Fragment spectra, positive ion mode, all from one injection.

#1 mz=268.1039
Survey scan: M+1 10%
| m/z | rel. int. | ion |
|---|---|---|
| 56.549 | 10 |  |
| 64.339 | 11 |  |
| 65.569 | 12 |  |
| 69.799 | 11 |  |
| 103.865 | 9 |  |
| 136.062 | 100 | C5H6N5+ loss of C5H8O4 |
| 176.837 | 10 |  |
| 228.443 | 13 |  |
Annotation: Composition C10H14N5O4+; not identified further. (p = 0.93). Retention 1051 s. Energy setting: 50.
Candidates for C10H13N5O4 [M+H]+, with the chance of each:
2-(hydroxymethyl)-5-(2-imino-1H-purin-9-yl)oxolane-3,4-diol, N=c1nc2c(c[nH]1)ncn2C1OC(CO)C(O)C1O 15%
Adenosine, Nc1ncnc2c1ncn2C1OC(CO)C(O)C1O 5%
2-(6-aminopurin-9-yl)oxane-3,4,5-triol, Nc1ncnc2c1ncn2C1OCC(O)C(O)C1O 4%
something else 76%

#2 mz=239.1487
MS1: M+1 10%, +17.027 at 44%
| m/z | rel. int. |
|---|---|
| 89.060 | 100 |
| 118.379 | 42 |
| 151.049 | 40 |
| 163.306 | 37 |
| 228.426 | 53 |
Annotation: Composition C10H23O6+; not identified further. A better scan would help confirm this. Much of the strong signal is not assigned to this ion. Retention 1052 s. Energy setting: 50.

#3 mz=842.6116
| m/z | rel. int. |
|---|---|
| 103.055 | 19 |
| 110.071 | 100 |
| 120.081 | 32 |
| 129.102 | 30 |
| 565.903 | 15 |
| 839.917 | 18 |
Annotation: Low-mass fragments fit 129.102 C6H13N2O+, 120.081 C8H10N+, 110.071 C5H8N3+. No confident formula. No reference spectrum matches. Retention 1052 s. Energy setting: 50.

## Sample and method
Source: Homo sapiens (uninfected)
Instrument: Thermo Orbitrap Exploris 240
Run details: material: red blood cells; time: 8 h; health: uninfected; dose: 41 µM; chromatography: HILIC; Atlantis Premier BEH Z-HILIC (100 x 2.1mm, 1.7um)
Project: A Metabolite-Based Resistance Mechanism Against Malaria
